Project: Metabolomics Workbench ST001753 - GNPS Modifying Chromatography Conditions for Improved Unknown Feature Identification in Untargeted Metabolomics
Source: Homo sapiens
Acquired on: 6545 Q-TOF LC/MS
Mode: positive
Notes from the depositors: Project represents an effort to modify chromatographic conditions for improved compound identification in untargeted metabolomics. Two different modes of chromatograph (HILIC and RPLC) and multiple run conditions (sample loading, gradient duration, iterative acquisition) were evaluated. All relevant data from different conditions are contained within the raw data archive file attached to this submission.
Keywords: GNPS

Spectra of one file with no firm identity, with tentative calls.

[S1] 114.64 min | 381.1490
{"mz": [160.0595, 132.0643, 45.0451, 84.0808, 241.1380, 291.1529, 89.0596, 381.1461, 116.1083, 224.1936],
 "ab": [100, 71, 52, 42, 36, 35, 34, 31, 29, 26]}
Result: [M+H]+ of C14H24N2O10, probably EGTA, O=C(O)CN(CCOCCOCCN(CC(=O)O)CC(=O)O)CC(=O)O. Likely class: Carboxylic acids and derivatives.
Ranked candidates for C14H24N2O10 [M+H]+: 0.78 EGTA, O=C(O)CN(CCOCCOCCN(CC(=O)O)CC(=O)O)CC(=O)O; 0.03 CC(OCCN(CC(=O)O)CC(=O)O)OCCN(CC(=O)O)CC(=O)O; 0.19 other
Peak assignments: 84.0808 C5H10N+; 89.0596 C4H9O2+; 116.1083 C6H14NO+; 132.0643 C5H10NO3+; 160.0595 C6H10NO4+ (*CCN(CC(=O)O)CC(=O)O); 241.1380 C8H21N2O6+; 291.1529 C12H23N2O6+ (loss of C2H2O4); 381.1461 precursor

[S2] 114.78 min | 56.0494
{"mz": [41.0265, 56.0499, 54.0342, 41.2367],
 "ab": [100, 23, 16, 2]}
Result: Ion formula C3H6N+; adduct and structure open. May be an in-source fragment.

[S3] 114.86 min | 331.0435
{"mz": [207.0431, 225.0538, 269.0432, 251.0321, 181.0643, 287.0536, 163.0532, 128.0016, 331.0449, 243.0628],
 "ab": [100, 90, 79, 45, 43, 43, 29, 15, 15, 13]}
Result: Reads as calcium adduct ion (CaC10H15N2O8+).

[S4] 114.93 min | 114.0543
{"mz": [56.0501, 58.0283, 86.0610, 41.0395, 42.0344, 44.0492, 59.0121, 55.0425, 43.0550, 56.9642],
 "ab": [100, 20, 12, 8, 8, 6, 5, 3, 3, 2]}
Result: Ion C5H8NO2+, likely [M+H]+ of C5H7NO2; structure open.
Ranked candidates for C5H7NO2 [M+H]+: 0.34 N-Methylsuccinimide, CN1C(=O)CCC1=O; 0.03 2-ethylidene-1,3-oxazolidin-4-one, CC=C1NC(=O)CO1; 0.63 other
Peak assignments: 41.0395 C3H5+ (loss of C2H3NO2); 42.0344 C2H4N+ (loss of C3H4O2); 44.0492 C2H6N+ (loss of C3H2O2); 56.0501 C3H6N+ (loss of C2H2O2); 58.0283 C2H4NO+ (loss of C3H4O); 59.0121 C2H3O2+ (loss of C3H5N); 86.0610 C4H8NO+ (loss of CO)

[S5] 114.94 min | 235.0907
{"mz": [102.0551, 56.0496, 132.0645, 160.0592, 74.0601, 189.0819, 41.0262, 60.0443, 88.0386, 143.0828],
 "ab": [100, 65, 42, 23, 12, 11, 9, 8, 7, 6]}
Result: Tentatively Ethylenediaminetriacetic acid, O=C(O)CNCCN(CC(=O)O)CC(=O)O (C8H14N2O6, [M+H]+).
Ranked candidates for C8H14N2O6 [M+H]+: 0.70 Ethylenediaminetriacetic acid, O=C(O)CNCCN(CC(=O)O)CC(=O)O; 0.30 other
Peak assignments: 56.0496 C3H6N+; 60.0443 C2H6NO+; 74.0601 C3H8NO+; 88.0386 C3H6NO2+; 102.0551 C4H8NO2+; 132.0645 C5H10NO3+; 143.0828 C6H11N2O2+ (loss of C2H4O4); 160.0592 C6H10NO4+ (loss of C2H5NO2)

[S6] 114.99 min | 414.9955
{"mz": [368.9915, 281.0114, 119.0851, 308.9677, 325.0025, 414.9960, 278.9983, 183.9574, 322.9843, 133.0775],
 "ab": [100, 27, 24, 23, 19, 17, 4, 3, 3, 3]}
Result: Mass differences fit CH2O2 to 368.9915. Tentative formulas, best first: C15H16BrN2O5S+, score 0.14.

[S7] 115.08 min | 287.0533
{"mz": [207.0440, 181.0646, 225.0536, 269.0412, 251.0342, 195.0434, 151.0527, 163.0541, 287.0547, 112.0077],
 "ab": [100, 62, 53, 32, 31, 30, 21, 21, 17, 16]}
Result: Mass differences fit 2 H2O to 251.0342. Tentative formulas, best first: C9H12N4O5P+, score 0.27; C7H15N2O8S+, score 0.11.

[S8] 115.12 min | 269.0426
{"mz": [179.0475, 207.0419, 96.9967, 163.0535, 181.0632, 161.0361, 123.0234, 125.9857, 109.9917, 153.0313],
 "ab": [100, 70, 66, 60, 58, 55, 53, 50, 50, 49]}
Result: Best ion formula, uncertain: C15H9O5+. Some main peaks are unassigned, so the spectrum may be mixed.

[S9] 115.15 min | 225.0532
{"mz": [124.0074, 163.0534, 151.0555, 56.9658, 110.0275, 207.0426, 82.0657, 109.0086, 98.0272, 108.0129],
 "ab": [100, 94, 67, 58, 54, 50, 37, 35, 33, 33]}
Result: Reads as calcium adduct ion (CaC8H13N2O3+). A better scan would help confirm this.

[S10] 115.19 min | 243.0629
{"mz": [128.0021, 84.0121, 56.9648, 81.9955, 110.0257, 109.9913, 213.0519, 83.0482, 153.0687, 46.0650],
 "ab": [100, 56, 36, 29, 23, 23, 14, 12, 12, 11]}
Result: Reads as calcium adduct ion (CaC8H15N2O4+).

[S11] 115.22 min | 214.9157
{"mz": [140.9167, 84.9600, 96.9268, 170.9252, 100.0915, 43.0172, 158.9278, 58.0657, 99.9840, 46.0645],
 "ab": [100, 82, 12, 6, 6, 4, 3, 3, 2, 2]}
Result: Likely inorganic or metal-containing ion.

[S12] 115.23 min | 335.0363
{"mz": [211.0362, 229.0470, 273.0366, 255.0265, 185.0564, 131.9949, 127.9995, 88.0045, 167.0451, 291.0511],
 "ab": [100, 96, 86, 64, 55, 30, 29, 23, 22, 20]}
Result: Tentative formulas, best first: C11H15N2O6S2+, score 0.19.

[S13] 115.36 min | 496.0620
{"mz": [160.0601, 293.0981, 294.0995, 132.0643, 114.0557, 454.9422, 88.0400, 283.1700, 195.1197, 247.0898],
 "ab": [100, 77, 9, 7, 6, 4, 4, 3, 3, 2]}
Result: Small ions: 132.0643 C5H10NO3+, 114.0557 C5H8NO2+.

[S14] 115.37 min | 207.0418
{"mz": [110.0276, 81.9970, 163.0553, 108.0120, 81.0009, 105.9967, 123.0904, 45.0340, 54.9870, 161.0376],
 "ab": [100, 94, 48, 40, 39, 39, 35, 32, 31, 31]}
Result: Mass differences fit CH2O2 to 161.0376. Small ions: 45.0340 C2H5O+.

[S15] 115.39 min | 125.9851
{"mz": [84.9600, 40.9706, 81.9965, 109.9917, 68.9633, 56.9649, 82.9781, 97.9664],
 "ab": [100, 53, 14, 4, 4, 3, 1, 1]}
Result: Likely inorganic or metal-containing ion.

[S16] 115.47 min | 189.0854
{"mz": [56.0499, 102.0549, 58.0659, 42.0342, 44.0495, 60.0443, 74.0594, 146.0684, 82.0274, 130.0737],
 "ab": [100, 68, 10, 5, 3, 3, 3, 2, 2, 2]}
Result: Ion C7H13N2O4+, likely [M+H]+ of C7H12N2O4; structure open. Likely class: Carboxylic acids and derivatives.
Ranked candidates for C7H12N2O4 [M+H]+: 0.28 2-[3-(carboxymethyl)imidazolidin-1-yl]acetic acid, O=C(O)CN1CCN(CC(=O)O)C1; 0.72 other
Peak assignments: 42.0342 C2H4N+; 56.0499 C3H6N+; 58.0659 C3H8N+; 102.0549 C4H8NO2+ (loss of C3H5NO2)

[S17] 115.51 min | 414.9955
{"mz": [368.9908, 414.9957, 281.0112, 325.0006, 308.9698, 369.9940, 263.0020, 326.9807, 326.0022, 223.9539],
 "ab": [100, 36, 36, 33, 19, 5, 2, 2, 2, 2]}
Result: Mass differences fit CH2O2 to 368.9908. Tentative formulas, best first: C15H16BrN2O5S+, score 0.11; C15H12ClN2O8S+, score 0.09.

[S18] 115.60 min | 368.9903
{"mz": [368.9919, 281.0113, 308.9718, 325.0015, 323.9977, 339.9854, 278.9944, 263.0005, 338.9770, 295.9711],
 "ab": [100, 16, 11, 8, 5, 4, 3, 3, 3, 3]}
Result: Mass differences fit CO2 to 325.0015, C2H4O2 to 308.9718.

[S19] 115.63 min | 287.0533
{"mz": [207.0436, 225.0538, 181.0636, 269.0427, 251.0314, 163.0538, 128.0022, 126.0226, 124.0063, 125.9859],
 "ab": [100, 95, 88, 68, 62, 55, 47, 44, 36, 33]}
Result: Mass differences fit H2O to 269.0427, 2 H2O to 251.0314. Tentative formulas, best first: C9H12N4O5P+, score 0.17; C7H15N2O8S+, score 0.13.

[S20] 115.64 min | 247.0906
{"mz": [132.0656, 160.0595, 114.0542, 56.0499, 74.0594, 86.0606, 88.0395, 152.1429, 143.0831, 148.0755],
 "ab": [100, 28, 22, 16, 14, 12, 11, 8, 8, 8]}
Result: Ion C9H15N2O6+, likely [M+H]+ of C9H14N2O6; structure open. Likely class: Carboxylic acids and derivatives.
Ranked candidates: 0.17 O=C(O)CN(CO)CCN(CC(=O)O)CC(=O)O as [M+H-H2O]+; 0.11 O=C(O)CN(CCN1COC(=O)C1)CC(=O)O as [M+H]+ (in silico); 0.04 C=[N+](CCN(CC(=O)O)CC(=O)O)CC(=O)O as [M]+; 0.68 other
Peak assignments: 56.0499 C3H6N+; 74.0594 C3H8NO+; 86.0606 C4H8NO+; 88.0395 C3H6NO2+; 114.0542 C5H8NO2+; 132.0656 C5H10NO3+; 160.0595 C6H10NO4+ (loss of C3H5NO2)

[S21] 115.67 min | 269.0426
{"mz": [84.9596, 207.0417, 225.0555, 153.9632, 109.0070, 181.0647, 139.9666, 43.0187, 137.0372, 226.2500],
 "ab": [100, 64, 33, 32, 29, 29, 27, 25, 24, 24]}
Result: Mass differences fit CO2 to 225.0555. Small ions: 43.0187 C2H3O+.

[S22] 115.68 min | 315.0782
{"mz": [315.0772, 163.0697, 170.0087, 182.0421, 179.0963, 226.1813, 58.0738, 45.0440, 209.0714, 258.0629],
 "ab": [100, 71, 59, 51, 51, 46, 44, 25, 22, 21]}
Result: Best ion formula, uncertain: C10H16N2NaO8+. Another ion of the same compound would help confirm this.
Peak assignments: 163.0697 C5H11N2O4+; 170.0087 C6H4NO5+; 182.0421 C6H9NNaO4+; 258.0629 C10H12NO7+ (loss of H4NNaO); 315.0772 precursor

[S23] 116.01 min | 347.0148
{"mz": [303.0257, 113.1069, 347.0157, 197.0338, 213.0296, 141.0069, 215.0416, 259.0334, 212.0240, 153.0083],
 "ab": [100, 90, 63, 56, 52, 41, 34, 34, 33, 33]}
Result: Mass differences fit CO2 to 303.0257. Small ions: 113.1069 C6H13N2+.

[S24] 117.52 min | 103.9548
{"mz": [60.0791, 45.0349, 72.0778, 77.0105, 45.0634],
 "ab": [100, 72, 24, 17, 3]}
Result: No annotation.

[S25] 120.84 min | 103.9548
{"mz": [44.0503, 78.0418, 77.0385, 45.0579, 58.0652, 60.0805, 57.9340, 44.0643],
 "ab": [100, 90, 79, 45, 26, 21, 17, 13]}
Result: Unknown.

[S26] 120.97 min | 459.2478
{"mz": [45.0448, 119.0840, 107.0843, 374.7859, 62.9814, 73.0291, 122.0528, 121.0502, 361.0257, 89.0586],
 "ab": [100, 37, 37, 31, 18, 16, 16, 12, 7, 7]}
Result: Small ions: 89.0586 C4H9O2+, 73.0291 C3H5O2+. Tentative formulas, best first: C25H35N2O6+, score 0.16.

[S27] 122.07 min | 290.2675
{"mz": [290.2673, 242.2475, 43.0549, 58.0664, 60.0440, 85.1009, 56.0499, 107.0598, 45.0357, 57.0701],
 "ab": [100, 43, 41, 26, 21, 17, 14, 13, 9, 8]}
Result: Best ion formula, uncertain: C16H36NO3+.
Ranked candidates: 0.18 16-hydroxypalmitic acid, O=C(O)CCCCCCCCCCCCCCCO as [M+NH4]+; 0.04 hydroxyhexadecanoate, CCCCCCCCCCCCCCC(O)C(=O)O as [M+NH4]+; 0.04 CCCCCCOC(CCN(C)O)OCCCCCC as [M+H]+; 0.74 other
Peak assignments: 43.0549 C3H7+; 56.0499 C3H6N+; 57.0701 C4H9+; 58.0664 C3H8N+; 60.0440 C2H6NO+; 85.1009 C6H13+; 242.2475 C15H32NO+ (loss of CH4O2); 290.2673 precursor

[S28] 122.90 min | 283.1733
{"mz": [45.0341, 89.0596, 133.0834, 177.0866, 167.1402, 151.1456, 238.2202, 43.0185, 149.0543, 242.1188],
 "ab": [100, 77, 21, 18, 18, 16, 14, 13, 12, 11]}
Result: Small ions: 89.0596 C4H9O2+, 45.0341 C2H5O+, 43.0185 C2H3O+. Commonly read as 89.0596 (polyethylene glycol unit), though other structures fit. Tentative formulas, best first: C12H27O7+, score 0.18.

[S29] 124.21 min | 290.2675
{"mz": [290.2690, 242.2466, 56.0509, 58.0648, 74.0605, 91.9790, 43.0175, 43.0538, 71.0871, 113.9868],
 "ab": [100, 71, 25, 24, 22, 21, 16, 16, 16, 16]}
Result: Best ion formula, uncertain: C16H36NO3+.
Ranked candidates for C16H32O3 [M+NH4]+: 0.13 16-hydroxypalmitic acid, O=C(O)CCCCCCCCCCCCCCCO; 0.87 other
Peak assignments: 43.0175 C2H3O+; 43.0538 C3H7+; 56.0509 C3H6N+; 58.0648 C3H8N+; 71.0871 C5H11+; 74.0605 C3H8NO+; 242.2466 C15H32NO+ (loss of CH4O2); 290.2690 precursor

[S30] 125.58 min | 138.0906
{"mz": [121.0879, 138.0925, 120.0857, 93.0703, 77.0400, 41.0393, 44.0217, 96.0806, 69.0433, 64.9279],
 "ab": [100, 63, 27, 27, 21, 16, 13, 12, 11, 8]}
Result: Ion formula C8H12NO+; adduct and structure open. A better scan would help confirm this.
Ranked candidates for C8H12NO [M]+: 0.08 1-hydroxy-2,3,6-trimethylpyridin-1-ium, Cc1ccc(C)[n+](O)c1C; 0.07 1-hydroxy-3,4,5-trimethylpyridin-1-ium, Cc1c[n+](O)cc(C)c1C; 0.05 1-hydroxy-2,3,4-trimethylpyridin-1-ium, Cc1cc[n+](O)c(C)c1C; 0.04 1-hydroxy-2,4,6-trimethylpyridin-1-ium, Cc1cc(C)[n+](O)c(C)c1; 0.76 other
Peak assignments: 41.0393 C3H5+ (loss of C5H7NO); 77.0400 C6H5+ (loss of C2H7NO); 93.0703 C7H9+ (loss of CH3NO); 96.0806 C6H10N+ (loss of C2H2O); 138.0925 precursor

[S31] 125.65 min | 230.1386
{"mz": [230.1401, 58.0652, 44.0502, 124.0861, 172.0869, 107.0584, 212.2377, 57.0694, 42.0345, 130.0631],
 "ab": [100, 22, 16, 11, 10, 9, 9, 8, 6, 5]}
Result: Best ion formula, uncertain: C12H16N5+. This spectrum alone may not be enough to confirm it.
Ranked candidates for C12H15N5 [M+H]+: 0.22 Cc1cc(C)nc(Nc2nc(C)cc(C)n2)n1; 0.16 Cc1cc(Nc2cc(C)nc(C)n2)nc(C)n1; 0.62 other
Peak assignments: 42.0345 C2H4N+; 44.0502 C2H6N+; 57.0694 C4H9+; 58.0652 C3H8N+; 124.0861 C6H10N3+; 172.0869 C10H10N3+ (loss of C2H6N2); 230.1401 precursor

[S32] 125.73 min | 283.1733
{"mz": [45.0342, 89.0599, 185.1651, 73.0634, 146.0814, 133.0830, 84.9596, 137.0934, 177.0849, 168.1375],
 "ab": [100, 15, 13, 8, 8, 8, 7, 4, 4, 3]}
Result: Small ions: 89.0599 C4H9O2+, 45.0342 C2H5O+. Tentative formulas, best first: C12H27O7+, score 0.39.

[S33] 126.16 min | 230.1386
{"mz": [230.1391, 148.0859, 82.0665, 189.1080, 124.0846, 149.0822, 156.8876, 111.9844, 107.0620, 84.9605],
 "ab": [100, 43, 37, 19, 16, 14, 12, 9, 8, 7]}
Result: Best ion formula, uncertain: C12H16N5+. This spectrum alone may not be enough to confirm it.
Ranked candidates for C12H15N5 [M+H]+: 0.13 Cc1cc(Nc2cc(C)nc(C)n2)nc(C)n1; 0.12 Cc1cc(C)nc(Nc2nc(C)cc(C)n2)n1; 0.75 other
Peak assignments: 82.0665 C5H8N+; 148.0859 C8H10N3+ (loss of C4H6N2); 149.0822 C7H9N4+ (loss of C5H7N); 230.1391 precursor

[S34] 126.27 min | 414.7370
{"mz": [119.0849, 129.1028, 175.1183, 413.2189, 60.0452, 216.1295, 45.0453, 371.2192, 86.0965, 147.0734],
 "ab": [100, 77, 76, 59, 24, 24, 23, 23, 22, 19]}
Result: Small ions: 86.0965 C5H12N+, 60.0452 C2H6NO+. Commonly read as 86.0965 (leucine or isoleucine immonium), though other structures fit.
